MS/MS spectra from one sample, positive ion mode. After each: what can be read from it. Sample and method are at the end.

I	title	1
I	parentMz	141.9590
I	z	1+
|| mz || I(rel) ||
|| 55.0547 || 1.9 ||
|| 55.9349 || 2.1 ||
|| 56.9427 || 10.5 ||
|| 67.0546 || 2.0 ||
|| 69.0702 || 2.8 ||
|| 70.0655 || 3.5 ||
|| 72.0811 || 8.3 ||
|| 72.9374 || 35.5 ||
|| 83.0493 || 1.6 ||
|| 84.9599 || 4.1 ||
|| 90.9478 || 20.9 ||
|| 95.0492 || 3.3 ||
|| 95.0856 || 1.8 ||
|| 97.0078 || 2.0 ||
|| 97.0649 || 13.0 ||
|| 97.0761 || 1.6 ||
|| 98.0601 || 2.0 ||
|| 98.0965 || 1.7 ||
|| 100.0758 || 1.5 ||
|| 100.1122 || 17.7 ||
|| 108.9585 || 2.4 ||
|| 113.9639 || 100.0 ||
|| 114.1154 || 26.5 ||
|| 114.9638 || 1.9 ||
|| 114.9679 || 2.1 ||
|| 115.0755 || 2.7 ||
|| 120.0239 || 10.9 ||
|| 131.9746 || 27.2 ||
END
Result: Reads as inorganic or metal-containing ion. Confidence 0.80. It comes off at 24 s.

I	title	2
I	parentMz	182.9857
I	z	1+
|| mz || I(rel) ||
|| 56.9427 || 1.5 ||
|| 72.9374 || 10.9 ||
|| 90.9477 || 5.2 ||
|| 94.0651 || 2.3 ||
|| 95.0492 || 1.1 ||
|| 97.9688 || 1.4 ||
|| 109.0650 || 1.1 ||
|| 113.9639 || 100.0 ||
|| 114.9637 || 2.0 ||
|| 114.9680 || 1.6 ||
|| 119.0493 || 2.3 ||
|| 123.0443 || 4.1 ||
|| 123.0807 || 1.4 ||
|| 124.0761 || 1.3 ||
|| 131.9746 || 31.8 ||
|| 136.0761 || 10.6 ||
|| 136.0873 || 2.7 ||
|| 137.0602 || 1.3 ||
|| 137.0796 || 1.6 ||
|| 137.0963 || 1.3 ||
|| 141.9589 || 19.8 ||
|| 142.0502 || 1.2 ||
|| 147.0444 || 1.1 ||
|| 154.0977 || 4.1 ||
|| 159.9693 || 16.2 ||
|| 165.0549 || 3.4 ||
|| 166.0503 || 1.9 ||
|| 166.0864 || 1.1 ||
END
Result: Reads as inorganic or metal-containing ion. Confidence 0.80. It comes off at 27 s.

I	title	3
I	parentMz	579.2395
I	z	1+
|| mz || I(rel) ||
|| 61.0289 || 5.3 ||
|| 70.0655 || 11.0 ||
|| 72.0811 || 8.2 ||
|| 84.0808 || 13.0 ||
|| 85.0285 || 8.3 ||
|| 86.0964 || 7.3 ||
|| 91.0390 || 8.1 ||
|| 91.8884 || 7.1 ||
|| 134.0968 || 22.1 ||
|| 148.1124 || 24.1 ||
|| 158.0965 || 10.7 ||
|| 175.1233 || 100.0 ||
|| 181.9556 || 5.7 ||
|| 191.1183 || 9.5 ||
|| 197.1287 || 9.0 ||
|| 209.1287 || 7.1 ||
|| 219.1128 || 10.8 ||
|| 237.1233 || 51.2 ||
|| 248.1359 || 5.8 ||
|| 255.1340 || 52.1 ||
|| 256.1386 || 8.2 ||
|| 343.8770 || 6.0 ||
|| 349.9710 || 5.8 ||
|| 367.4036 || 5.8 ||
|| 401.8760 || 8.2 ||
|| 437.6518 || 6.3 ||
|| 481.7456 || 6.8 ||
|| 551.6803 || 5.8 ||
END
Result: Tentative formulas, best first: C24H39N2O14+ (90% of fragment height). If C24H39N2O14+: fragment formulas: 255.1340 C12H19N2O4+, 237.1233 C12H17N2O3+, 219.1128 C12H15N2O2+, 209.1287 C11H17N2O2+, 197.1287 C10H17N2O2+, 191.1183 C11H15N2O+, 175.1233 C11H15N2+, 158.0965 C11H12N+, 148.1124 C10H14N+, 134.0968 C9H12N+, 91.0390 C3H7O3+, 86.0964 C5H12N+, 85.0285 C4H5O2+, 84.0808 C5H10N+, 72.0811 C4H10N+, 70.0655 C4H8N+, 61.0289 C2H5O2+. Mass differences fit C12H20O10 to 255.1340. It comes off at 28 s.

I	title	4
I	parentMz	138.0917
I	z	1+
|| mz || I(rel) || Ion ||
|| 55.0547 || 1.9 || C4H7+ (loss of C4H5NO) ||
|| 67.0546 || 1.3 || C5H7+ (loss of C3H5NO) ||
|| 69.0702 || 1.2 ||  ||
|| 70.9421 || 1.1 ||  ||
|| 74.0967 || 1.1 ||  ||
|| 79.0544 || 1.4 || C6H7+ (loss of C2H5NO) ||
|| 82.0652 || 1.3 || C5H8N+ (loss of C3H4O) ||
|| 83.0493 || 1.1 ||  ||
|| 83.0856 || 1.2 || C6H11+ (loss of C2HNO) ||
|| 88.9524 || 1.3 ||  ||
|| 91.0543 || 2.4 || C7H7+ (loss of CH5NO) ||
|| 93.0700 || 10.2 || C7H9+ (loss of CH3NO) ||
|| 95.0493 || 1.9 || C6H7O+ (loss of C2H5N) ||
|| 95.0604 || 2.3 ||  ||
|| 95.0856 || 1.7 || C7H11+ (loss of HNCO) ||
|| 96.0444 || 1.6 || C5H6NO+ (loss of C3H6) ||
|| 97.0649 || 30.6 || C6H9O+ (loss of C2H3N) ||
|| 98.0601 || 1.1 ||  ||
|| 110.0603 || 1.4 || C6H8NO+ (loss of C2H4) ||
|| 111.0806 || 17.5 || C7H11O+ (loss of HCN) ||
|| 111.9686 || 4.4 ||  ||
|| 112.0394 || 0.9 ||  ||
|| 113.9641 || 1.7 ||  ||
|| 121.0651 || 4.1 || C8H9O+ (loss of NH3) ||
|| 121.1015 || 1.4 ||  ||
|| 128.9509 || 1.9 ||  ||
|| 129.9792 || 0.9 ||  ||
|| 138.0917 || 100.0 || C8H12NO+ (precursor) ||
END
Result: Ion formula C8H12NO+; adduct and structure open. This scan alone may not settle the call. Confidence 0.95. It comes off at 32 s.

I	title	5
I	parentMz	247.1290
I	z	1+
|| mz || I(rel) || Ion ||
|| 70.0291 || 15.1 || C3H4NO+ (loss of C7H15NO4) ||
|| 70.0655 || 7.4 || C4H8N+ (loss of C6H11NO5) ||
|| 72.0811 || 46.6 || C4H10N+ (loss of C6H9NO5) ||
|| 84.0445 || 28.7 || C4H6NO+ (loss of C6H13NO4) ||
|| 84.0810 || 18.3 || C5H10N+ (loss of C5H9NO5) ||
|| 86.0602 || 10.5 || C4H8NO+ (loss of C6H11NO4) ||
|| 86.0966 || 100.0 || C5H12N+ (loss of C5H7NO5) ||
|| 87.0555 || 5.8 || C3H7N2O+ (loss of C7H12O4) ||
|| 87.1000 || 8.3 ||  ||
|| 88.0394 || 11.4 || C3H6NO2+ (loss of C7H13NO3) ||
|| 90.0551 || 7.0 || C3H8NO2+ (loss of C7H11NO3) ||
|| 98.0602 || 13.5 || C5H8NO+ (loss of C5H11NO4) ||
|| 102.0551 || 11.0 || C4H8NO2+ (loss of C6H11NO3) ||
|| 118.0865 || 27.7 || C5H12NO2+ (loss of C5H7NO3) ||
|| 130.0501 || 12.0 || C5H8NO3+ (loss of C5H11NO2) ||
|| 130.0867 || 6.9 || C6H12NO2+ (loss of C4H7NO3) ||
|| 133.0612 || 6.9 || C4H9N2O3+ (loss of C6H10O2) ||
|| 134.0452 || 15.0 || C4H8NO4+ (loss of C6H11NO) ||
|| 148.0609 || 6.3 || C5H10NO4+ (loss of C5H9NO) ||
|| 183.1133 || 56.7 || C9H15N2O2+ (loss of CH2O2 + H2O) ||
|| 184.0611 || 9.5 || C8H10NO4+ (loss of C2H9NO) ||
|| 194.0817 || 10.6 || C10H12NO3+ (loss of 2 H2O + NH3) ||
|| 211.1082 || 6.0 || C10H15N2O3+ (loss of 2 H2O) ||
|| 212.0923 || 5.1 || C10H14NO4+ (loss of H2O + NH3) ||
|| 228.1343 || 8.1 ||  ||
|| 229.1185 || 25.8 || C10H17N2O4+ (loss of H2O) ||
|| 230.1029 || 8.6 || C10H16NO5+ (loss of NH3) ||
|| 247.1288 || 6.2 || C10H19N2O5+ (precursor) ||
END
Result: Ion C10H19N2O5+, likely [M+H]+ of C10H18N2O5; structure open. Class: Carboxylic acids and derivatives. Confidence 0.95. It comes off at 21 s.
Chance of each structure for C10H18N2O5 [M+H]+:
  Ile-Asp, CCC(C)C(N)C(=O)NC(CC(=O)O)C(=O)O, p=0.13
  Leu-Asp, CC(C)CC(N)C(=O)NC(CC(=O)O)C(=O)O, p=0.11
  Asp-Ile, CCC(C)C(NC(=O)C(N)CC(=O)O)C(=O)O, p=0.07
  none of these, p=0.69

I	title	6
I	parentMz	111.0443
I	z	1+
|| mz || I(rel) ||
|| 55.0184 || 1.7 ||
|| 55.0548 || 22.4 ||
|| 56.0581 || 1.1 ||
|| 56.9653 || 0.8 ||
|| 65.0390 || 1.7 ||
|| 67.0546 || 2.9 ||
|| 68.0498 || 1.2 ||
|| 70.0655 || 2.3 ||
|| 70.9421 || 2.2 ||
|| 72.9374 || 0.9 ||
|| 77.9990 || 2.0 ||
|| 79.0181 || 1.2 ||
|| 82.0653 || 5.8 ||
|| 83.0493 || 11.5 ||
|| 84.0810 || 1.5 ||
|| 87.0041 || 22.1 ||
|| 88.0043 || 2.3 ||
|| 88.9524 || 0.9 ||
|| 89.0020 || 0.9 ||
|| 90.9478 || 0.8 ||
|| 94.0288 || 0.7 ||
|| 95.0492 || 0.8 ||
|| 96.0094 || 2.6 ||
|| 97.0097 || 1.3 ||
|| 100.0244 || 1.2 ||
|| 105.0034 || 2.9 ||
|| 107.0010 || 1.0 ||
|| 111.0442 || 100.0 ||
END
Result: Mass differences fit CO to 83.0493, CO2 to 67.0546. By mass alone: 83.0493 C5H7O+, 79.0181 C5H3O+, 67.0546 C5H7+, 65.0390 C5H5+, 55.0548 C4H7+, 55.0184 C3H3O+. It comes off at 25 s.

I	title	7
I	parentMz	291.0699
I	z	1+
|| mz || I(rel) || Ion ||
|| 70.0654 || 40.2 || C4H8N+ ||
|| 72.0811 || 100.0 || C4H10N+ ||
|| 84.0445 || 14.7 || C4H6NO+ ||
|| 84.0809 || 60.8 || C5H10N+ ||
|| 86.0965 || 35.1 ||  ||
|| 88.0395 || 17.3 || C3H6NO2+ ||
|| 110.0716 || 13.2 || C5H8N3+ (loss of C5H4NNaO5) ||
|| 115.0392 || 51.4 || C5H7O3+ (loss of C5H5N4NaO2) ||
|| 116.0708 || 26.9 || C5H10NO2+ (loss of C5H2N3NaO3) ||
|| 118.0864 || 19.1 ||  ||
|| 129.0663 || 15.2 || C5H9N2O2+ (loss of C5H3N2NaO3) ||
|| 129.1027 || 14.0 ||  ||
|| 130.0503 || 18.5 || C5H8NO3+ (loss of C5H4N3NaO2) ||
|| 130.0867 || 20.2 ||  ||
|| 147.0444 || 50.7 ||  ||
|| 157.1337 || 29.1 ||  ||
|| 159.0279 || 68.0 || C5H4N4NaO+ (loss of C5H8O4) ||
|| 173.0560 || 17.4 || C6H9N2O4+ (loss of C4H3N2NaO) ||
|| 174.0390 || 60.1 || C4H6N4O4+• ||
|| 175.1191 || 23.3 ||  ||
|| 187.1079 || 27.3 ||  ||
|| 201.1029 || 17.1 ||  ||
|| 204.1022 || 72.6 ||  ||
|| 246.0796 || 16.8 ||  ||
|| 247.1078 || 63.4 ||  ||
|| 275.1394 || 14.5 ||  ||
|| 275.1751 || 36.0 ||  ||
|| 291.0692 || 15.3 || C10H12N4NaO5+ (precursor) ||
END
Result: [M+Na]+ of C10H12N4O5; a weak lead is Inosine, O=c1nc[nH]c2c1ncn2C1OC(CO)C(O)C1O or something close to it. Confidence 0.66. It comes off at 23 s.
Chance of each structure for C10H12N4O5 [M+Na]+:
  Inosine, O=c1nc[nH]c2c1ncn2C1OC(CO)C(O)C1O, p=0.34
  none of these, p=0.66

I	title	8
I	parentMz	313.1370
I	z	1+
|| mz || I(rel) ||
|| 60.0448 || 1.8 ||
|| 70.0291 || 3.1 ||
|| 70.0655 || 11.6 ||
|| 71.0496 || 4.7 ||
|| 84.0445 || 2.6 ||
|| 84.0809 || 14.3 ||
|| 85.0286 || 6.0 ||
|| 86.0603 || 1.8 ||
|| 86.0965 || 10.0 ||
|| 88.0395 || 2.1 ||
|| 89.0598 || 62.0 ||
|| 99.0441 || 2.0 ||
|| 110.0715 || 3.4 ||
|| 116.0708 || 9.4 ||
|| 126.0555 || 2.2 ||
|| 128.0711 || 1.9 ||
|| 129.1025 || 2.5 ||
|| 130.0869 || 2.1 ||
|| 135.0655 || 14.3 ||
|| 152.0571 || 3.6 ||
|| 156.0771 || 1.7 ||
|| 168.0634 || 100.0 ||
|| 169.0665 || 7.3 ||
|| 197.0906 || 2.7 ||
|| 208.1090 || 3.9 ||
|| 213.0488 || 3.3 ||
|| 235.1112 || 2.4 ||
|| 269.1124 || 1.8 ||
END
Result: By mass alone: 135.0655 C5H11O4+, 116.0708 C5H10NO2+, 89.0598 C4H9O2+, 86.0965 C5H12N+, 85.0286 C4H5O2+, 84.0809 C5H10N+, 70.0655 C4H8N+. Possible markers: 89.0598 (polyethylene glycol unit). It comes off at 26 s.

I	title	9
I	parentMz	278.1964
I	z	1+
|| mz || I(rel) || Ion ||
|| 56.0500 || 3.1 ||  ||
|| 70.0291 || 3.1 ||  ||
|| 70.0654 || 100.0 ||  ||
|| 84.0445 || 5.9 ||  ||
|| 84.0808 || 6.3 ||  ||
|| 85.0285 || 2.8 ||  ||
|| 86.0965 || 3.8 ||  ||
|| 95.0855 || 4.2 || C7H11+ (loss of C6H17NO5) ||
|| 97.0649 || 12.5 || C6H9O+ (loss of C7H19NO4) ||
|| 103.0391 || 3.4 ||  ||
|| 104.0530 || 8.7 ||  ||
|| 115.0756 || 49.8 || C6H11O2+ (loss of C7H17NO3) ||
|| 116.0708 || 3.4 ||  ||
|| 123.0809 || 2.9 ||  ||
|| 130.0866 || 4.3 ||  ||
|| 133.0323 || 10.1 ||  ||
|| 141.0551 || 3.5 ||  ||
|| 141.0913 || 3.5 ||  ||
|| 146.0603 || 2.8 ||  ||
|| 149.0235 || 3.6 ||  ||
|| 150.0586 || 15.6 ||  ||
|| 158.0603 || 6.1 ||  ||
|| 199.0968 || 3.2 ||  ||
|| 210.0505 || 3.5 ||  ||
|| 232.0830 || 7.1 ||  ||
|| 260.0779 || 7.3 ||  ||
|| 261.0871 || 4.4 ||  ||
|| 278.1967 || 5.0 || C13H28NO5+ (precursor) ||
END
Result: Tentative composition C13H28NO5+. This spectrum alone may not be enough to confirm it. Confidence 0.58. It comes off at 30 s.

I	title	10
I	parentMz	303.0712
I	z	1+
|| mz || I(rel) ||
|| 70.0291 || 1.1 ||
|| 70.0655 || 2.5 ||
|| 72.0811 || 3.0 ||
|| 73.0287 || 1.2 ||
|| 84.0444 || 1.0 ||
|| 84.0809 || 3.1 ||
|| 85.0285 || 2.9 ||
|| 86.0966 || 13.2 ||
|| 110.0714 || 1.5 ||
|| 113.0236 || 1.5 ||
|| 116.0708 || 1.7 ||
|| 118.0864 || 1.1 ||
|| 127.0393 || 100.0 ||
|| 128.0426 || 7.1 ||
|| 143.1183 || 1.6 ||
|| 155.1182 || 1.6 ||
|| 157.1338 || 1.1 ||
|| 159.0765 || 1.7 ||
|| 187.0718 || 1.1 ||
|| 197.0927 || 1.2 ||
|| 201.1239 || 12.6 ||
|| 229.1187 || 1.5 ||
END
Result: Mass differences fit C6H8O6 to 127.0393. By mass alone: 127.0393 C6H7O3+, 86.0966 C5H12N+. It comes off at 31 s.

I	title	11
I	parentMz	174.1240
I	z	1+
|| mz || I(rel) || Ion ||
|| 57.0452 || 12.7 || C2H5N2+ (loss of C5H11NO2) ||
|| 60.0561 || 39.4 ||  ||
|| 70.0655 || 50.4 || C4H8N+ (loss of C3H8N2O2) ||
|| 71.0607 || 13.1 || C3H7N2+ (loss of C4H9NO2) ||
|| 72.0811 || 35.2 || C4H10N+ (loss of C3H6N2O2) ||
|| 86.0966 || 31.2 || C5H12N+ (loss of C2H4N2O2) ||
|| 87.0442 || 26.9 || C4H7O2+ (loss of C3H9N3) ||
|| 92.9004 || 5.3 ||  ||
|| 93.0700 || 5.9 ||  ||
|| 95.0856 || 6.4 ||  ||
|| 97.0649 || 54.7 || C6H9O+ (loss of CH7N3O) ||
|| 103.0391 || 10.7 ||  ||
|| 104.0707 || 11.7 || C4H10NO2+ (loss of C3H6N2) ||
|| 111.0442 || 5.1 ||  ||
|| 111.0807 || 18.8 ||  ||
|| 114.0551 || 7.2 || C5H8NO2+ (loss of C2H8N2) ||
|| 116.0708 || 40.4 || C5H10NO2+ (loss of C2H6N2) ||
|| 118.0865 || 19.1 || C5H12NO2+ (loss of C2H4N2) ||
|| 128.0710 || 7.5 || C6H10NO2+ (loss of CH6N2) ||
|| 129.1025 || 23.8 || C6H13N2O+ (loss of CH3NO) ||
|| 130.0979 || 14.3 || C5H12N3O+ (loss of C2H4O) ||
|| 132.1023 || 5.6 || C6H14NO2+ (loss of CH2N2) ||
|| 133.9270 || 5.5 ||  ||
|| 139.0758 || 5.6 ||  ||
|| 143.0818 || 5.9 || C6H11N2O2+ (loss of CH5N) ||
|| 151.9374 || 13.8 ||  ||
|| 158.0925 || 11.9 || C6H12N3O2+ (loss of CH4) ||
|| 174.1240 || 100.0 || C7H16N3O2+ (precursor) ||
END
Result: Ion C7H16N3O2+, likely [M+H]+ of C7H15N3O2; structure open. Confidence 0.86. It comes off at 21 s.

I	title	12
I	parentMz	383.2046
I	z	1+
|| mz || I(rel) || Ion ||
|| 70.0290 || 4.8 || C3H4NO+ ||
|| 70.0655 || 64.0 || C4H8N+ ||
|| 84.0445 || 12.6 || C4H6NO+ ||
|| 84.0809 || 19.5 || C5H10N+ ||
|| 86.0966 || 4.9 || C5H12N+ ||
|| 110.0715 || 34.1 || C5H8N3+ ||
|| 112.0870 || 17.3 || C5H10N3+ ||
|| 115.0868 || 7.4 || C5H11N2O+ ||
|| 116.0708 || 68.3 || C5H10NO2+ ||
|| 120.0810 || 20.9 || C8H10N+ ||
|| 130.0865 || 6.0 || C6H12NO2+ ||
|| 136.0760 || 8.1 || C8H10NO+ ||
|| 156.0770 || 15.1 || C6H10N3O2+ ||
|| 166.0866 || 26.5 || C9H12NO2+ ||
|| 209.0928 || 14.9 || C10H13N2O3+ (loss of C6H14N4O2) ||
|| 213.1232 || 15.2 || C10H17N2O3+ (loss of C6H10N4O2) ||
|| 226.1186 || 4.5 || C10H16N3O3+ (loss of C6H11N3O2) ||
|| 235.0830 || 4.9 || C10H11N4O3+ (loss of C6H16N2O2) ||
|| 240.1456 || 21.7 || C10H18N5O2+ (loss of C6H9NO3) ||
|| 251.1141 || 6.9 || C11H15N4O3+ (loss of C5H12N2O2) ||
|| 255.1454 || 4.4 || C11H19N4O3+ (loss of C5H8N2O2) ||
|| 268.1273 || 6.4 ||  ||
|| 268.1403 || 44.3 || C11H18N5O3+ (loss of C5H9NO2) ||
|| 269.1111 || 6.3 ||  ||
|| 285.0698 || 14.0 ||  ||
|| 286.1517 || 20.7 || C11H20N5O4+ (loss of C5H7NO) ||
|| 311.2022 || 9.2 ||  ||
|| 383.2041 || 100.0 || C16H27N6O5+ (precursor) ||
END
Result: Ion C16H27N6O5+, likely [M+H]+ of C16H26N6O5; structure open. Confidence 0.80. It comes off at 29 s.
Chance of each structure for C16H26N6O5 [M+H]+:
  N=C(N)NCCCC(NC(=O)C1CCC(=O)N1)C(=O)N1CCCC1C(=O)O (in silico), p=0.15
  none of these, p=0.85

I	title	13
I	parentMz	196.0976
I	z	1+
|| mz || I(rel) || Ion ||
|| 55.0547 || 5.3 || C4H7+ (loss of C6H7NO3) ||
|| 73.0287 || 5.9 || C3H5O2+ (loss of C7H9NO) ||
|| 80.9480 || 4.3 ||  ||
|| 81.0337 || 3.2 || C5H5O+ (loss of C5H9NO2) ||
|| 83.0493 || 3.1 || C5H7O+ (loss of C5H7NO2) ||
|| 84.0809 || 7.3 || C5H10N+ (loss of C5H4O3) ||
|| 87.0442 || 9.0 || C4H7O2+ (loss of C6H7NO) ||
|| 89.0598 || 14.9 || C4H9O2+ (loss of C6H5NO) ||
|| 96.0445 || 14.8 || C5H6NO+ (loss of C5H8O2) ||
|| 97.0649 || 3.4 || C6H9O+ (loss of C4H5NO2) ||
|| 101.0598 || 9.4 || C5H9O2+ (loss of C5H5NO) ||
|| 110.0603 || 10.1 || C6H8NO+ (loss of C4H6O2) ||
|| 115.0755 || 4.1 || C6H11O2+ (loss of C4H3NO) ||
|| 121.0651 || 3.9 || C8H9O+ (loss of C2H5NO2) ||
|| 125.0212 || 7.6 ||  ||
|| 125.0713 || 5.3 ||  ||
|| 126.0552 || 4.5 || C6H8NO2+ (loss of C4H6O) ||
|| 129.1023 || 3.1 ||  ||
|| 133.0861 || 2.9 ||  ||
|| 149.9616 || 3.2 ||  ||
|| 152.0707 || 5.7 || C8H10NO2+ (loss of C2H4O) ||
|| 172.9525 || 4.3 ||  ||
|| 178.0502 || 2.8 ||  ||
|| 178.1228 || 3.5 ||  ||
|| 179.1068 || 3.4 ||  ||
|| 180.1133 || 3.2 ||  ||
|| 181.0263 || 40.4 ||  ||
|| 196.0974 || 100.0 || C10H14NO3+ (precursor) ||
END
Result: Tentative composition C10H14NO3+. Confidence 0.88. It comes off at 22 s.

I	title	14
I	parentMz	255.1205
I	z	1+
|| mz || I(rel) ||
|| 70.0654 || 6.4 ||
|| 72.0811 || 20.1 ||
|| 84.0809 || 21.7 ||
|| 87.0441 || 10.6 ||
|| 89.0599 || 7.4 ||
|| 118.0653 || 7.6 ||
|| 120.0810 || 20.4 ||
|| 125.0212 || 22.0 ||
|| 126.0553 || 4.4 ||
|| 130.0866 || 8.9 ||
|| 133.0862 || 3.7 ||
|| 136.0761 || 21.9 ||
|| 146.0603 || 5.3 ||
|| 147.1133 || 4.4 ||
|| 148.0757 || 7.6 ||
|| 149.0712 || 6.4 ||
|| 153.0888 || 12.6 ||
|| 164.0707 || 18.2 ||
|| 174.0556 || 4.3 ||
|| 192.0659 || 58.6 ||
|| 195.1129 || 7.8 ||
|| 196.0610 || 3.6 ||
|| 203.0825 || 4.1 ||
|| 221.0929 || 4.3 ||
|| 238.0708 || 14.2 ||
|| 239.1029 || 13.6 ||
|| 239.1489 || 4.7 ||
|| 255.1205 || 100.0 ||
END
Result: By mass alone: 147.1133 C6H15N2O2+, 136.0761 C8H10NO+, 133.0862 C6H13O3+, 130.0866 C6H12NO2+, 120.0810 C8H10N+, 118.0653 C8H8N+, 89.0599 C4H9O2+, 87.0441 C4H7O2+, 84.0809 C5H10N+, 72.0811 C4H10N+, 70.0654 C4H8N+. Possible markers: 136.0761 (tyrosine immonium), 120.0810 (phenylalanine immonium), 84.0809 (lysine or pipecolate immonium). It comes off at 31 s.

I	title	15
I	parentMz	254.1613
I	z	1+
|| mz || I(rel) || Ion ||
|| 70.0654 || 2.6 ||  ||
|| 84.0809 || 1.6 ||  ||
|| 87.0442 || 1.4 ||  ||
|| 98.0601 || 1.9 ||  ||
|| 125.0712 || 2.0 ||  ||
|| 126.0555 || 1.0 ||  ||
|| 137.0464 || 1.1 ||  ||
|| 166.1339 || 1.2 ||  ||
|| 167.1180 || 6.3 || C9H15N2O+ (loss of C2H5N3O) ||
|| 194.1294 || 12.7 || C10H16N3O+ (loss of CH4N2O) ||
|| 195.1134 || 91.6 || C10H15N2O2+ (loss of CH5N3) ||
|| 196.1168 || 9.6 ||  ||
|| 197.1288 || 1.4 ||  ||
|| 212.1396 || 1.1 ||  ||
|| 220.1079 || 1.0 ||  ||
|| 237.1346 || 5.5 || C11H17N4O2+ (loss of NH3) ||
|| 254.1613 || 100.0 || C11H20N5O2+ (precursor) ||
END
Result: [M+H]+ of C11H19N5O2; a weak lead is Verpacamide A, NC(N)=NCCCC1NC(=O)C2CCCN2C1=O or something close to it. Class: Carboxylic acids and derivatives. Confidence 0.60. It comes off at 24 s.
Chance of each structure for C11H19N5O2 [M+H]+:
  Verpacamide A, NC(N)=NCCCC1NC(=O)C2CCCN2C1=O, p=0.60
  none of these, p=0.40

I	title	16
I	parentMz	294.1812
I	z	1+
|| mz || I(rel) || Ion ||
|| 60.0449 || 3.4 ||  ||
|| 70.0291 || 1.6 ||  ||
|| 70.0654 || 2.9 ||  ||
|| 72.0811 || 3.1 ||  ||
|| 84.0445 || 2.2 ||  ||
|| 84.0809 || 25.2 || C5H10N+ ||
|| 85.0649 || 2.6 ||  ||
|| 86.0965 || 5.3 || C5H12N+ ||
|| 102.0551 || 2.7 ||  ||
|| 111.0443 || 2.3 ||  ||
|| 120.0811 || 100.0 || C8H10N+ (loss of C7H14N2O3) ||
|| 121.0844 || 5.9 ||  ||
|| 123.0920 || 5.8 ||  ||
|| 125.0601 || 1.6 ||  ||
|| 126.0916 || 6.6 || C7H12NO+ (loss of C8H12N2O2) ||
|| 128.0708 || 2.6 ||  ||
|| 130.0504 || 3.3 ||  ||
|| 130.0867 || 11.4 || C6H12NO2+ (loss of C9H12N2O) ||
|| 148.0607 || 13.1 ||  ||
|| 171.0655 || 3.6 ||  ||
|| 172.0971 || 2.7 ||  ||
|| 178.0717 || 1.5 ||  ||
|| 185.0809 || 1.7 ||  ||
|| 213.0764 || 3.2 ||  ||
|| 231.0863 || 2.2 ||  ||
|| 278.0458 || 2.2 ||  ||
|| 278.1504 || 4.1 || C14H20N3O3+ (loss of CH4) ||
|| 294.1815 || 29.9 || C15H24N3O3+ (precursor) ||
END
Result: Tentative composition C15H24N3O3+. Class: Carboxylic acids and derivatives. Confidence 0.66. It comes off at 33 s.
Chance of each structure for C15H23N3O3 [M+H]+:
  phenylalanyllysine, NCCCCC(NC(=O)C(N)Cc1ccccc1)C(=O)O, p=0.41
  none of these, p=0.59

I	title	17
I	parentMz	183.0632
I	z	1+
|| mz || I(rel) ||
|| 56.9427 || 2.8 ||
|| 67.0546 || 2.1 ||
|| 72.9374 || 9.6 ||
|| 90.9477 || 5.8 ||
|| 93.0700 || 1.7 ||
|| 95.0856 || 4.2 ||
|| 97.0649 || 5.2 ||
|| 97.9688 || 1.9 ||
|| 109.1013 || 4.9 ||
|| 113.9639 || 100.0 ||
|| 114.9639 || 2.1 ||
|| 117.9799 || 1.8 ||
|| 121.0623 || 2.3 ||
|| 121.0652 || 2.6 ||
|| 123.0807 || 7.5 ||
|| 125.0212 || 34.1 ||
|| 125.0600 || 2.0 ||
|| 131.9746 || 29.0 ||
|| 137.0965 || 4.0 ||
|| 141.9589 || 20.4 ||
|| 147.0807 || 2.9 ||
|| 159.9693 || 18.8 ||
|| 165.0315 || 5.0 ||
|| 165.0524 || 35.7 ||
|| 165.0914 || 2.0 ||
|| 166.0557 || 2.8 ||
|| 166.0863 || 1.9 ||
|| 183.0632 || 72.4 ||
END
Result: Ion formula C7H12NaO4+; adduct and structure open. Another ion of the same compound would help confirm this. Some main peaks are unassigned, so the spectrum may be mixed. It comes off at 33 s.

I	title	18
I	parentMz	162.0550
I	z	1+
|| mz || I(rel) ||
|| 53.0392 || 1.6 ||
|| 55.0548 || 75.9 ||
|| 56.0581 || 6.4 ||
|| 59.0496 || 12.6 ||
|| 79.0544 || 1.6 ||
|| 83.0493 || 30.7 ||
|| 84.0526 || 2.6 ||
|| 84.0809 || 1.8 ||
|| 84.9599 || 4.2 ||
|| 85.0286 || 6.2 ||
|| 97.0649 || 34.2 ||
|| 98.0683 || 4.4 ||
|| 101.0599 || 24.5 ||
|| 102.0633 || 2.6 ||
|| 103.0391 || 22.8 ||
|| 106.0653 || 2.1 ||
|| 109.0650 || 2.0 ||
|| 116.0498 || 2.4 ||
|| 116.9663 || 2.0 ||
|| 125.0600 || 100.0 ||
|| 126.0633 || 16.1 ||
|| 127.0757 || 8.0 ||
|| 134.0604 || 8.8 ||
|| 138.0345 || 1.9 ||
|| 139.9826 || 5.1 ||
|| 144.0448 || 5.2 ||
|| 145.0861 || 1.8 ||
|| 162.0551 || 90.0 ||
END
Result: Ion formula C9H8NO2+; adduct and structure open. This scan alone may not settle the call. It comes off at 31 s.

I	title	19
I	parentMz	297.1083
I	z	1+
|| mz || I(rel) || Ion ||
|| 70.0291 || 51.4 || C3H4NO+ ||
|| 70.0655 || 2.3 ||  ||
|| 71.0324 || 1.8 ||  ||
|| 74.0239 || 12.2 || C2H4NO2+ ||
|| 84.0809 || 3.6 ||  ||
|| 88.0394 || 3.9 ||  ||
|| 91.0542 || 1.9 ||  ||
|| 99.0554 || 2.1 ||  ||
|| 107.0493 || 4.4 || C7H7O+ (loss of C6H10N2O5) ||
|| 119.0494 || 6.9 || C8H7O+ (loss of C5H10N2O5) ||
|| 123.0443 || 10.8 || C7H7O2+ (loss of C6H10N2O4) ||
|| 130.0866 || 1.7 ||  ||
|| 136.0761 || 100.0 || C8H10NO+ (loss of C5H7NO5) ||
|| 137.0794 || 8.5 ||  ||
|| 146.0603 || 4.1 || C9H8NO+ (loss of C4H9NO5) ||
|| 147.0443 || 8.0 || C9H7O2+ (loss of C4H10N2O4) ||
|| 165.0548 || 52.8 || C9H9O3+ (loss of C4H8N2O3) ||
|| 166.0579 || 4.6 ||  ||
|| 166.0725 || 13.0 ||  ||
|| 182.0816 || 45.3 || C9H12NO3+ (loss of C4H5NO3) ||
|| 183.0850 || 6.6 ||  ||
|| 188.0712 || 1.7 ||  ||
|| 192.0662 || 2.3 ||  ||
|| 205.0975 || 6.2 || C11H13N2O2+ (loss of C2H4O4) ||
|| 234.0762 || 4.2 || C12H12NO4+ (loss of CH5NO2) ||
|| 251.1028 || 55.4 || C12H15N2O4+ (loss of CH2O2) ||
|| 252.1063 || 8.8 ||  ||
|| 297.1083 || 15.5 || C13H17N2O6+ (precursor) ||
END
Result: [M+H]+ of C13H16N2O6; best candidate, uncertain: NC(CC(=O)NC(Cc1ccc(O)cc1)C(=O)O)C(=O)O. Confidence 0.62. It comes off at 30 s.
Chance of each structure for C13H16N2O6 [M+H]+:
  NC(CC(=O)NC(Cc1ccc(O)cc1)C(=O)O)C(=O)O, p=0.62
  Aspartyltyrosine, NC(CC(=O)O)C(=O)NC(Cc1ccc(O)cc1)C(=O)O, p=0.09
  none of these, p=0.29

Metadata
Organism or sample type: Mus musculus
Acquired on: Q Exactive
Material: feces
Treatment: mono-colonized with Bacteroides uniformis
Title: Mono-Colonized GF Reporter Mice
Repository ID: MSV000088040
